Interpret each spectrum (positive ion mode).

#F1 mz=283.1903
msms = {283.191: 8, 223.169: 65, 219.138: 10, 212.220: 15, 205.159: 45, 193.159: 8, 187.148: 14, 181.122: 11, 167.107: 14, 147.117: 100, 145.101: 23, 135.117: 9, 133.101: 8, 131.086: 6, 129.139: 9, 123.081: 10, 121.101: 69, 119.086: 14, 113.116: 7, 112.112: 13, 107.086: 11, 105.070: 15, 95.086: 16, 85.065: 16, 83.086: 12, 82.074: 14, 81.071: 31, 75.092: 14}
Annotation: Likely formula C16H26O4 ([M+H]+, ion C16H27O4+). Estimated probability 0.88. Retention time: 500 s.
Peak assignments: 81.071 C6H9+ | 83.086 C6H11+ | 85.065 C5H9O+ | 95.086 C7H11+ | 105.070 C8H9+ | 107.086 C8H11+ | 119.086 C9H11+ | 123.081 C8H11O+ | 131.086 C10H11+ | 135.117 C10H15+ | 145.101 C11H13+ | 147.117 C11H15+ | 167.107 C10H15O2+ | 181.122 C11H17O2+ | 187.148 C14H19+ | 193.159 C13H21O+ | 205.159 C14H21O+ | 219.138 C14H19O2+ | 223.169 C14H23O2+ | 283.191 C16H27O4+ (precursor)

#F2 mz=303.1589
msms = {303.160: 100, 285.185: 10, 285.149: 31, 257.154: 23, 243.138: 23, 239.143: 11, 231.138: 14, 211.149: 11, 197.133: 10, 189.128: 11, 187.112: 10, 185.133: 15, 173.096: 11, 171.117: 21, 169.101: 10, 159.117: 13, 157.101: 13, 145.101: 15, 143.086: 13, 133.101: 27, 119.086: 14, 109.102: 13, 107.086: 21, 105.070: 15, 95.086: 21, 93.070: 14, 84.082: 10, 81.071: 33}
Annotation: Precursor loses H2O to 285.149, CH2O2 to 257.154, C2H4O2 to 243.138, C5H8O4 to 171.117. Small ions: 171.117 C13H15+, 157.101 C12H13+, 145.101 C11H13+, 143.086 C11H11+, 119.086 C9H11+, 109.102 C8H13+, 107.086 C8H11+, 105.070 C8H9+, 95.086 C7H11+, 93.070 C7H9+, 84.082 C5H10N+, 81.071 C6H9+. Commonly read as 84.082 (lysine or pipecolate immonium), though other structures fit. Retention time: 502 s.

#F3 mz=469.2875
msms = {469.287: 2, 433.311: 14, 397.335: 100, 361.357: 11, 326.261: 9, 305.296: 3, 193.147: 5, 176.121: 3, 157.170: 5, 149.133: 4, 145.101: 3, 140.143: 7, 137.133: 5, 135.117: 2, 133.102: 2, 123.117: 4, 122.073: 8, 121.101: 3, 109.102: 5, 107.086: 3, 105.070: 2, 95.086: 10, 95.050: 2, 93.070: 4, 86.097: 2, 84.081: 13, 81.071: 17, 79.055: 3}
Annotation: Precursor loses HCl to 433.311. Small ions: 140.143 C9H18N+, 95.086 C7H11+, 84.081 C5H10N+, 81.071 C6H9+. Retention time: 502 s.

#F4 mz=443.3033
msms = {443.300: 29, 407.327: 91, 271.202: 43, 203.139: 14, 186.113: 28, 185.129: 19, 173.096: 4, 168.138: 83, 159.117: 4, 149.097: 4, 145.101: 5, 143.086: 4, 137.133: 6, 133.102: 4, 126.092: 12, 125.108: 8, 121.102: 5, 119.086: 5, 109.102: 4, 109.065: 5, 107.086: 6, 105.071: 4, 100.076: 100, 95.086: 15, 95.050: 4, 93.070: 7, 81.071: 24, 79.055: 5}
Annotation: Precursor loses HCl to 407.327. Small ions: 168.138 C10H18NO+, 137.133 C10H17+, 126.092 C7H12NO+, 125.108 C7H13N2+, 107.086 C8H11+, 100.076 C5H10NO+, 95.086 C7H11+, 93.070 C7H9+, 81.071 C6H9+. Retention time: 502 s.

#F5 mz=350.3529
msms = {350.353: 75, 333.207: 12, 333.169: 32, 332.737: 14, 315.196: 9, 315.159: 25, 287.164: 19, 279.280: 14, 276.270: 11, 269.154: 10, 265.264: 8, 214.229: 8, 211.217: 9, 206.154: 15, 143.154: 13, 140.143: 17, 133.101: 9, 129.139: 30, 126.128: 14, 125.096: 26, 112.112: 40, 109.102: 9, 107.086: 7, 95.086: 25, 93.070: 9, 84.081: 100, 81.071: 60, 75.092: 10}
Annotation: [M+H]+ of C22H43N3; a weak lead is CC(C)=CCCC(C)=CCCC(C)=CCNCCCNCCCCN or something close to it. Estimated probability 0.50. Retention time: 502 s.
Peak assignments: 75.092 C3H11N2+ | 81.071 C6H9+ | 84.081 C5H10N+ | 93.070 C7H9+ | 95.086 C7H11+ | 107.086 C8H11+ | 109.102 C8H13+ | 112.112 C7H14N+ | 126.128 C8H16N+ | 129.139 C7H17N2+ | 140.143 C9H18N+ | 143.154 C8H19N2+ | 211.217 C13H27N2+ | 214.229 C12H28N3+ | 265.264 C17H33N2+ | 276.270 C19H34N+ | 279.280 C18H35N2+ | 350.353 C22H44N3+ (precursor)

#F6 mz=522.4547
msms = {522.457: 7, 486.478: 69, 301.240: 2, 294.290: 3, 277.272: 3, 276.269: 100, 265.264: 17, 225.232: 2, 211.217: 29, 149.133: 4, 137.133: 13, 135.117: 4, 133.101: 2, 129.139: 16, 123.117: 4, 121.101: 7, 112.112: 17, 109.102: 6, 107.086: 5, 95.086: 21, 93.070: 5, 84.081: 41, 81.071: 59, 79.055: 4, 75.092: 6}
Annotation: Precursor loses HCl to 486.478. Small ions: 137.133 C10H17+, 129.139 C7H17N2+, 112.112 C7H14N+, 109.102 C8H13+, 95.086 C7H11+, 93.070 C7H9+, 84.081 C5H10N+, 81.071 C6H9+, 75.092 C3H11N2+. Commonly read as 84.081 (lysine or pipecolate immonium), though other structures fit. Retention time: 503 s.

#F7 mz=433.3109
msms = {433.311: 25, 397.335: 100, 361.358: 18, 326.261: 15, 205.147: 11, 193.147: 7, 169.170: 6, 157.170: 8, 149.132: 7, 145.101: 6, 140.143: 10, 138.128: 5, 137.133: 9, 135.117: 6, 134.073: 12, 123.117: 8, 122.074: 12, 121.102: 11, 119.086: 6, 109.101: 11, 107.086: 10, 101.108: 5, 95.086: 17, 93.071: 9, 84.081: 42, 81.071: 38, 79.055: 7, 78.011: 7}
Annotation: Precursor loses HCl to 397.335. Small ions: 169.170 C10H21N2+, 157.170 C9H21N2+, 149.132 C11H17+, 145.101 C11H13+, 140.143 C9H18N+, 138.128 C9H16N+, 137.133 C10H17+, 135.117 C10H15+, 123.117 C9H15+, 119.086 C9H11+, 109.101 C8H13+, 107.086 C8H11+, 101.108 C5H13N2+, 95.086 C7H11+, 93.071 C7H9+, 84.081 C5H10N+, 81.071 C6H9+, 79.055 C6H7+. Commonly read as 84.081 (lysine or pipecolate immonium), though other structures fit. Retention time: 503 s.

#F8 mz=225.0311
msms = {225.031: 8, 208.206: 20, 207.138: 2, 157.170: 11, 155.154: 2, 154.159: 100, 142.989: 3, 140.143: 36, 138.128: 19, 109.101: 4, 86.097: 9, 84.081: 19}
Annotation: No confident match or formula. Retention time: 503 s.

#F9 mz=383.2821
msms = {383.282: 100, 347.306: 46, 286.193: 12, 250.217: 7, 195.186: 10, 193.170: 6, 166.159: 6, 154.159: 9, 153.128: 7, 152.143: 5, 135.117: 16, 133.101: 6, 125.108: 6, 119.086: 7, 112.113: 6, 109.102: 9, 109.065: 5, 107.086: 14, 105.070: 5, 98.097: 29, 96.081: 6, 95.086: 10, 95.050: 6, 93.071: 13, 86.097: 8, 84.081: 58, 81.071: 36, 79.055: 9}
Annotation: Precursor loses HCl to 347.306. Small ions: 166.159 C11H20N+, 154.159 C10H20N+, 153.128 C10H17O+, 152.143 C10H18N+, 135.117 C10H15+, 125.108 C7H13N2+, 119.086 C9H11+, 112.113 C7H14N+, 109.102 C8H13+, 109.065 C7H9O+, 107.086 C8H11+, 105.070 C8H9+, 98.097 C6H12N+, 96.081 C6H10N+, 95.086 C7H11+, 95.050 C6H7O+, 93.071 C7H9+, 86.097 C5H12N+, 84.081 C5H10N+, 81.071 C6H9+, 79.055 C6H7+. Commonly read as 84.081 (lysine or pipecolate immonium), though other structures fit. Retention time: 504 s.

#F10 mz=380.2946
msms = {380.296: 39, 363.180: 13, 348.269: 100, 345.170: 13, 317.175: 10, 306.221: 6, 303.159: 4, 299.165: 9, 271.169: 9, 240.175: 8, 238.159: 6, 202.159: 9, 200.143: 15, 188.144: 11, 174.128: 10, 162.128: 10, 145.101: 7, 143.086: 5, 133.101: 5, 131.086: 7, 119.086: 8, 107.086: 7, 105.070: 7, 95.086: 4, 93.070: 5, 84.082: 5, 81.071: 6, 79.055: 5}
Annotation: Best ion formula, uncertain: C26H38NO+. Estimated probability 0.52. Retention time: 504 s.
Peak assignments: 79.055 C6H7+ | 81.071 C6H9+ | 84.082 C5H10N+ | 93.070 C7H9+ | 95.086 C7H11+ | 105.070 C8H9+ | 107.086 C8H11+ | 119.086 C9H11+ | 131.086 C10H11+ | 143.086 C11H11+ | 145.101 C11H13+ | 162.128 C11H16N+ | 174.128 C12H16N+ | 188.144 C13H18N+ | 200.143 C14H18N+ | 202.159 C14H20N+ | 238.159 C17H20N+ | 240.175 C17H22N+ | 348.269 C25H34N+ | 380.296 C26H38NO+ (precursor)

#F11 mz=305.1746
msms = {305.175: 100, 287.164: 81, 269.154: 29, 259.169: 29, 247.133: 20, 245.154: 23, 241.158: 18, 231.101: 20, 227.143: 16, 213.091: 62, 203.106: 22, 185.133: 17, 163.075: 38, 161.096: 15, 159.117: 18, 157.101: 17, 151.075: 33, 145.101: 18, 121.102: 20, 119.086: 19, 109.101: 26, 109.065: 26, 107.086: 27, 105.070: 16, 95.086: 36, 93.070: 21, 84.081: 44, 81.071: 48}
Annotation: Precursor loses H2O to 287.164, 2 H2O to 269.154, CH2O2 to 259.169, C2H4O2 to 245.154. Small ions: 159.117 C12H15+, 157.101 C12H13+, 145.101 C11H13+, 119.086 C9H11+, 109.101 C8H13+, 109.065 C7H9O+, 107.086 C8H11+, 105.070 C8H9+, 95.086 C7H11+, 93.070 C7H9+, 84.081 C5H10N+, 81.071 C6H9+. Commonly read as 84.081 (lysine or pipecolate immonium), though other structures fit. Retention time: 505 s.

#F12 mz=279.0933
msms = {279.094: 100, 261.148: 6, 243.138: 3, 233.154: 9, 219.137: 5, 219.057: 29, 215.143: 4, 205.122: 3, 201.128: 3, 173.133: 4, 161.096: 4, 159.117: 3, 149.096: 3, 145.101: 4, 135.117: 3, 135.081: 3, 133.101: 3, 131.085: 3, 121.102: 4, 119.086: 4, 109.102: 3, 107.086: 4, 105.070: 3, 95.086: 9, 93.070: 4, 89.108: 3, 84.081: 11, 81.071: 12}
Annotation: Small ions: 84.081 C5H10N+. Commonly read as 84.081 (lysine or pipecolate immonium), though other structures fit. Retention time: 506 s.

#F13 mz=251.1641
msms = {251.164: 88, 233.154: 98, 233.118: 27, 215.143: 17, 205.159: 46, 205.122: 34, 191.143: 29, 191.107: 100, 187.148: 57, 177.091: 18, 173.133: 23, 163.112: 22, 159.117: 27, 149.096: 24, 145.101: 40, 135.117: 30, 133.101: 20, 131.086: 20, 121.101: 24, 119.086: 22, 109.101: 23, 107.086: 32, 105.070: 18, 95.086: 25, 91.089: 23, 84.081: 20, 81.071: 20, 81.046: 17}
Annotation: Precursor loses H2O to 233.154, CH2O2 to 205.159, C2H6O to 205.122, CH2O2 + H2O to 187.148. Small ions: 173.133 C13H17+, 163.112 C11H15O+, 159.117 C12H15+, 149.096 C10H13O+, 145.101 C11H13+, 135.117 C10H15+, 131.086 C10H11+, 119.086 C9H11+, 109.101 C8H13+, 107.086 C8H11+, 105.070 C8H9+, 95.086 C7H11+, 84.081 C5H10N+, 81.071 C6H9+. Commonly read as 84.081 (lysine or pipecolate immonium), though other structures fit. Retention time: 507 s.

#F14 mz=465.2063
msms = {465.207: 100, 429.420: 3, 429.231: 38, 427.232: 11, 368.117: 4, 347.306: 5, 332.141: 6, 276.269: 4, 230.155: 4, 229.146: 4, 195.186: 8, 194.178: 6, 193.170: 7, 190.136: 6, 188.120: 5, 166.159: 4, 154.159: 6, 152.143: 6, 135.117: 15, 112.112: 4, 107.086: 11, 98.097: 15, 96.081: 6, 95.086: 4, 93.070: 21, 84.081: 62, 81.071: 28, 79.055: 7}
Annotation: Precursor loses HCl to 429.231. Small ions: 166.159 C11H20N+, 154.159 C10H20N+, 152.143 C10H18N+, 135.117 C10H15+, 112.112 C7H14N+, 107.086 C8H11+, 98.097 C6H12N+, 96.081 C6H10N+, 95.086 C7H11+, 93.070 C7H9+, 84.081 C5H10N+, 81.071 C6H9+, 79.055 C6H7+. Commonly read as 84.081 (lysine or pipecolate immonium), though other structures fit. Retention time: 508 s.

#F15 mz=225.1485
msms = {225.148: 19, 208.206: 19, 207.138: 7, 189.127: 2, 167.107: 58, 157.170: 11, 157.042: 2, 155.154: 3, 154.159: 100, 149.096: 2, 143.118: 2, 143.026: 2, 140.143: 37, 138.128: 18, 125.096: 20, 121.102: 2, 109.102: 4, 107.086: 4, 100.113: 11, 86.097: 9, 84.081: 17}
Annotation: Small ions: 125.096 C8H13O+, 100.113 C6H14N+, 86.097 C5H12N+. Retention time: 509 s.

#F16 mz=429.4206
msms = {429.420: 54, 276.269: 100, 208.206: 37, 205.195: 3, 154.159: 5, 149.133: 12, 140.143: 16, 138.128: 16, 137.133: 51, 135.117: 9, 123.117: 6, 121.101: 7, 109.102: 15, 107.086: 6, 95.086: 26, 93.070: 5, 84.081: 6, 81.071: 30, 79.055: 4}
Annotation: [M+H]+ of C29H52N2; a weak lead is CC(C)=CCNCCCCN(CC=C(C)C)CC1C(C)=CCC2C(C)(C)CCCC12C or something close to it. Estimated probability 0.51. Retention time: 510 s.
Peak assignments: 81.071 C6H9+ | 84.081 C5H10N+ | 93.070 C7H9+ | 95.086 C7H11+ | 107.086 C8H11+ | 109.102 C8H13+ | 123.117 C9H15+ | 135.117 C10H15+ | 137.133 C10H17+ | 138.128 C9H16N+ | 140.143 C9H18N+ | 149.133 C11H17+ | 154.159 C10H20N+ | 208.206 C14H26N+ | 276.269 C19H34N+ | 429.420 C29H53N2+ (precursor)
Ranked candidates for C29H52N2 [M+H]+: 19% CC(C)=CCNCCCCN(CC=C(C)C)CC1C(C)=CCC2C(C)(C)CCCC12C | 10% CC(C)=CCCC(C)=CCCC(C)=CCNCCCCNCC=C(C)CCC=C(C)C (in silico) | 71% other

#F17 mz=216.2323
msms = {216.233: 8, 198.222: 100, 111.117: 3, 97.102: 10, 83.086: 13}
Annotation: Tentatively the lipid SPB 13:0;O (C13H29NO, [M+H]+). Estimated probability 0.59. Retention time: 512 s.
Peak assignments: 83.086 C6H11+ | 97.102 C7H13+ | 198.222 C13H28N+ | 216.233 C13H30NO+ (precursor)

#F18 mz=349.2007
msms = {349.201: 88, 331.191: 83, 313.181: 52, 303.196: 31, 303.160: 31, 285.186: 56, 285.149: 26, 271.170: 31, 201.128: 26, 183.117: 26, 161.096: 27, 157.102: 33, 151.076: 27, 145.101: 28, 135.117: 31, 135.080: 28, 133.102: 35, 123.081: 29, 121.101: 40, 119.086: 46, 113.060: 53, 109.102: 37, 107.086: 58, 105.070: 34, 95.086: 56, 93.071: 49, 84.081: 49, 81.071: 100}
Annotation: Precursor loses H2O to 331.191, 2 H2O to 313.181, C2H6O to 303.160, CH2O2 + H2O to 285.186. Small ions: 157.102 C12H13+, 145.101 C11H13+, 135.117 C10H15+, 135.080 C9H11O+, 123.081 C8H11O+, 119.086 C9H11+, 113.060 C6H9O2+, 109.102 C8H13+, 107.086 C8H11+, 105.070 C8H9+, 95.086 C7H11+, 93.071 C7H9+, 84.081 C5H10N+, 81.071 C6H9+. Commonly read as 84.081 (lysine or pipecolate immonium), though other structures fit. Retention time: 513 s.

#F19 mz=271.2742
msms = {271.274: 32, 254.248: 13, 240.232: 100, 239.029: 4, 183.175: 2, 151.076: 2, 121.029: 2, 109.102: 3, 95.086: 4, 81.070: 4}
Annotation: [M+H]+ of C16H34N2O; a weak lead is N-[3-(methylamino)propyl]dodecanamide, CCCCCCCCCCCC(=O)NCCCNC or something close to it. Estimated probability 0.67. Retention time: 513 s.
Peak assignments: 81.070 C6H9+ | 95.086 C7H11+ | 240.232 C15H30NO+ | 254.248 C16H32NO+ | 271.274 C16H35N2O+ (precursor)
Ranked candidates for C16H34N2O [M+H]+: 67% N-[3-(methylamino)propyl]dodecanamide, CCCCCCCCCCCC(=O)NCCCNC | 33% other

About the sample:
Source given for the study: environmental samples
Instrument: Q Exactive
Preparation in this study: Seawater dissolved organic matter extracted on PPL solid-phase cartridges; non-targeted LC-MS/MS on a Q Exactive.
Extract: PPL solid-phase extraction
Setting: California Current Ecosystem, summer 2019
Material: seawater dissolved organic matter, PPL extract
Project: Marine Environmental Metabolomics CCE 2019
